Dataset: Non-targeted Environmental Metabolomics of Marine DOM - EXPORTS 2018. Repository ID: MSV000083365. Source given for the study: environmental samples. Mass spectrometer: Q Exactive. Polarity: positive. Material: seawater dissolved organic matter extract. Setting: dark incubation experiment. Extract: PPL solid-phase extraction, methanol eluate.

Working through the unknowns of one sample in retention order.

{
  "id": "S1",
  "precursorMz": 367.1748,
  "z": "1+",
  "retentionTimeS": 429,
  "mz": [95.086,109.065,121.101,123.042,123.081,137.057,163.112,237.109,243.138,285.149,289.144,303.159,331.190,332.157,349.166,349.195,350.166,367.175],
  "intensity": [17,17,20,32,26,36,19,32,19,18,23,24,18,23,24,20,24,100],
  "assignment": ["C7H11+","C7H9O+","C9H13+","","","","C11H15O+","","C16H19O2+ (loss of C3H8O5)","C18H21O3+ (loss of CH6O4)","C17H21O4+ (loss of C2H6O3)","C18H23O4+ (loss of CH2O2 + H2O)","","","","","","C19H27O7+ precursor"]
}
Ion formula C19H27O7+; adduct and structure open. A better scan would help confirm this.

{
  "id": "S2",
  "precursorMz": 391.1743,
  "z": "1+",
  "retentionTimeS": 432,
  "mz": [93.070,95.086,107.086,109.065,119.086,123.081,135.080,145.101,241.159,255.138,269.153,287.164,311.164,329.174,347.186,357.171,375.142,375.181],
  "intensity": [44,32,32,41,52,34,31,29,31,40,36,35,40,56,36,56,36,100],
  "assignment": ["C7H9+","C7H11+","C8H11+","C7H9O+","C9H11+","","C9H11O+","C11H13+","C17H21O+ (loss of C4H6O6)","C17H19O2+ (loss of C4H8O5)","C18H21O2+ (loss of C3H6O5)","C18H23O3+ (loss of C3H4O4)","C20H23O3+ (loss of CH4O4)","C20H25O4+ (loss of CH2O3)","C20H27O5+ (loss of CO2)","","",""]
}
Ion formula C21H27O7+; adduct and structure open.

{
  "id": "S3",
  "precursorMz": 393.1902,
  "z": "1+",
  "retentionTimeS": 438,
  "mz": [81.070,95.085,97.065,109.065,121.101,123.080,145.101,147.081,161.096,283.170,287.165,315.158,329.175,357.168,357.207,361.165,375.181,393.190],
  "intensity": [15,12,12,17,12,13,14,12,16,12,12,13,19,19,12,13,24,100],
  "assignment": ["C6H9+","C7H11+","C6H9O+","C7H9O+","C9H13+","","C11H13+","C10H11O+","C11H13O+","C19H23O2+ (loss of C2H6O5)","C18H23O3+ (loss of C3H6O4)","C19H23O4+ (loss of C2H6O3)","C20H25O4+ (loss of CH2O2 + H2O)","","","C20H25O6+ (loss of CH4O)","C21H27O6+ (loss of H2O)","C21H29O7+ precursor"]
}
Ion C21H29O7+, likely [M+H]+ of C21H28O7; structure open.
Structure candidates for C21H28O7 [M+H]+, most likely first: Picrasin G, COC1=C(C)C2(O)CC(=O)OC3CC4C(C)CC(O)C(=O)C4(C)C(C1=O)C32C: 13%; COC1=C(C)C2CC(=O)OC3C(O)C4C(C)CC(O)C(=O)C4(C)C(C1=O)C23C: 11%; Nothospondin, COC1=C(C)C2CC(=O)OC3CC4C(C)C(O)C(O)C(=O)C4(C)C(C1=O)C32C: 11%; not listed: 65%

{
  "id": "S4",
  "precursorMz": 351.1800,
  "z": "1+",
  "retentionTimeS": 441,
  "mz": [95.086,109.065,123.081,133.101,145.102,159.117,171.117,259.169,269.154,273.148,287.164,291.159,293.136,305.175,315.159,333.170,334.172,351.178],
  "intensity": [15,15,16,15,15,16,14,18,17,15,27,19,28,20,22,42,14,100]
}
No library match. Formula: undetermined. Precursor loses H2O to 333.170, 2 H2O to 315.159, CH2O2 to 305.175, CH2O2 + H2O to 287.164. By mass alone: 171.117 C13H15+, 159.117 C12H15+, 145.102 C11H13+, 133.101 C10H13+, 109.065 C7H9O+, 95.086 C7H11+.

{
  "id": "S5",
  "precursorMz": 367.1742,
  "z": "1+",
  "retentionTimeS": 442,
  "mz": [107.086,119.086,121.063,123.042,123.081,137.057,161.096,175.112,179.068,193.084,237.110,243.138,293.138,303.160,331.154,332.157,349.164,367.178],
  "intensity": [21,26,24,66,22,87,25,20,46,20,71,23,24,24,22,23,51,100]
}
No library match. Formula: undetermined. Precursor loses H2O to 349.164, 2 H2O to 331.154. By mass alone: 119.086 C9H11+, 107.086 C8H11+.

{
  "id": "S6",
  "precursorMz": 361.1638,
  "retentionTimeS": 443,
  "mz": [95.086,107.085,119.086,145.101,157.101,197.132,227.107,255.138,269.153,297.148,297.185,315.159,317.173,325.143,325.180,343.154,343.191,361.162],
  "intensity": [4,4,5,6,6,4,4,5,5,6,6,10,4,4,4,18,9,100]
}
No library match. Formula: undetermined. Precursor loses H2O to 343.154, 2 H2O to 325.143, CH2O2 to 315.159, CH2O2 + H2O to 297.148. By mass alone: 157.101 C12H13+, 145.101 C11H13+, 119.086 C9H11+, 107.085 C8H11+, 95.086 C7H11+.

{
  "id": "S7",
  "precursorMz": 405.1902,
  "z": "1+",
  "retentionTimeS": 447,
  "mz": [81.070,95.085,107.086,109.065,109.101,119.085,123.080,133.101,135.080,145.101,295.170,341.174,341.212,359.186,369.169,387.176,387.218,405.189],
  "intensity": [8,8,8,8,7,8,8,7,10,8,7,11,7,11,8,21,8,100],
  "assignment": ["C6H9+","C7H11+","C8H11+","C7H9O+","C8H13+","C9H11+","","C10H13+","C9H11O+","C11H13+","C20H23O2+ (loss of C2H6O5)","C21H25O4+ (loss of CH2O2 + H2O)","","C21H27O5+ (loss of CH2O2)","C22H25O5+ (loss of 2 H2O)","","","C22H29O7+ precursor"]
}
Ion formula probably C22H29O7+.

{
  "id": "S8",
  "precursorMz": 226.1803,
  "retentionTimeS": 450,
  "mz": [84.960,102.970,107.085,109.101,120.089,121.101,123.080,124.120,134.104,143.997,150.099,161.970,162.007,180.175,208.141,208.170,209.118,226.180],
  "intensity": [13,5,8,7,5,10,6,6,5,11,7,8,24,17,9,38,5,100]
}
Ion formula C13H24NO2+; adduct and structure open.

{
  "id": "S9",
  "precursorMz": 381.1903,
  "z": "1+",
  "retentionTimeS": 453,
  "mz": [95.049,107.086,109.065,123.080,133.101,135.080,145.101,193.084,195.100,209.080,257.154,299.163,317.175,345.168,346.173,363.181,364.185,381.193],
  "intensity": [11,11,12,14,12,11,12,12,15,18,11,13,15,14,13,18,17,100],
  "assignment": ["C6H7O+","C8H11+","C7H9O+","","C10H13+","C9H11O+","C11H13+","","","","C17H21O2+ (loss of C3H8O5)","C19H23O3+ (loss of CH6O4)","C19H25O4+ (loss of CH2O2 + H2O)","","","C20H27O6+ (loss of H2O)","","C20H29O7+ precursor"]
}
Ion formula probably C20H29O7+.

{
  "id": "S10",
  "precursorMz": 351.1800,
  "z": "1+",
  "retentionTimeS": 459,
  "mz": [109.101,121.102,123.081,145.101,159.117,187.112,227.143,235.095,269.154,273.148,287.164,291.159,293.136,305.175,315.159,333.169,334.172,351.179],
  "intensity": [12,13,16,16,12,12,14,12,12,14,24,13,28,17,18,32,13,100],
  "assignment": ["C8H13+","C9H13+","","C11H13+","C12H15+ (loss of C7H12O6)","C13H15O+ (loss of C6H12O5)","C16H19O+ (loss of C3H8O5)","","C18H21O2+ (loss of CH6O4)","C17H21O3+ (loss of C2H6O3)","C18H23O3+ (loss of CH2O2 + H2O)","C17H23O4+ (loss of C2H4O2)","","C18H25O4+ (loss of CH2O2)","C19H23O4+ (loss of 2 H2O)","C19H25O5+ (loss of H2O)","","C19H27O6+ precursor"]
}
Ion C19H27O6+, likely [M+H]+ of C19H26O6; structure open.

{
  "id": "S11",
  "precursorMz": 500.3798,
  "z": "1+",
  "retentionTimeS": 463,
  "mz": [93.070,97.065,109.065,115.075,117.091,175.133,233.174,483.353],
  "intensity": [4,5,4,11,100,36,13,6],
  "assignment": ["C7H9+","C6H9O+","C7H9O+","C6H11O2+","C6H13O2+","C9H19O3+","C12H25O4+","C24H51O9+ (loss of NH3)"]
}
Likely PPG (8), CC(O)COC(C)COC(C)COC(C)COC(C)COC(C)COC(C)COC(C)CO (C24H50O9, [M+NH4]+).
Structure candidates for C24H50O9 [M+NH4]+, most likely first: PPG (8), CC(O)COC(C)COC(C)COC(C)COC(C)COC(C)COC(C)COC(C)CO: 73%; OCCCOCCCOCCCOCCCOCCCOCCCOCCCOCCCO: 5%; CC(O)COC(C)COC(C)COC(C)COCC(C)OCC(C)OCC(C)OCC(C)O: 4%; not listed: 18%

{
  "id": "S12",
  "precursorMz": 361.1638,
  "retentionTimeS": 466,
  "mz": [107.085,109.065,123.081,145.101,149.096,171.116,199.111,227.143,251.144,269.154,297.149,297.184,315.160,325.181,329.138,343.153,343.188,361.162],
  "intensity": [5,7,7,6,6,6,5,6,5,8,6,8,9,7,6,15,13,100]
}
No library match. Formula: undetermined. Precursor loses H2O to 343.153, CH4O to 329.138, CH2O2 + H2O to 297.149, C6H10O5 to 199.111. By mass alone: 171.116 C13H15+, 149.096 C10H13O+, 145.101 C11H13+, 109.065 C7H9O+, 107.085 C8H11+.

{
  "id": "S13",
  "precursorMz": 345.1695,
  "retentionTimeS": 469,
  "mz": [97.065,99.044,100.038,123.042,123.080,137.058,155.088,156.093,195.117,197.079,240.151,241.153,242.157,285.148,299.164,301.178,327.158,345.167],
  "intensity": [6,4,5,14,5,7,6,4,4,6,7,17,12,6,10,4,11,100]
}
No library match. Formula: undetermined. Precursor loses H2O to 327.158, CH2O2 to 299.164, C2H4O2 to 285.148. By mass alone: 99.044 C5H7O2+, 97.065 C6H9O+.

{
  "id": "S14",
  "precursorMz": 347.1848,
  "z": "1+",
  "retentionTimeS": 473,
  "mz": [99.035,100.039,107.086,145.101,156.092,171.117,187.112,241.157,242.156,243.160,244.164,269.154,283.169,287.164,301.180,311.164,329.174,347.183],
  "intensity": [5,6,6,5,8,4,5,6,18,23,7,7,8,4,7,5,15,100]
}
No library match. Formula: undetermined. Precursor loses H2O to 329.174, 2 H2O to 311.164, CH2O2 to 301.180, CH2O2 + H2O to 283.169. By mass alone: 171.117 C13H15+, 145.101 C11H13+, 107.086 C8H11+.

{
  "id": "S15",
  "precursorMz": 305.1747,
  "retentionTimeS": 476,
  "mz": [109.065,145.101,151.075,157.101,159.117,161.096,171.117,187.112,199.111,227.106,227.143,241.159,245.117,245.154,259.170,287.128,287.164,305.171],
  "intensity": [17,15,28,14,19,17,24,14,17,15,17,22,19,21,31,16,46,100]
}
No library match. Formula: undetermined. Precursor loses H2O to 287.164, CH2O2 to 259.170, C2H4O2 to 245.154, CH2O2 + H2O to 241.159. By mass alone: 171.117 C13H15+, 159.117 C12H15+, 157.101 C12H13+, 151.075 C9H11O2+, 145.101 C11H13+, 109.065 C7H9O+.
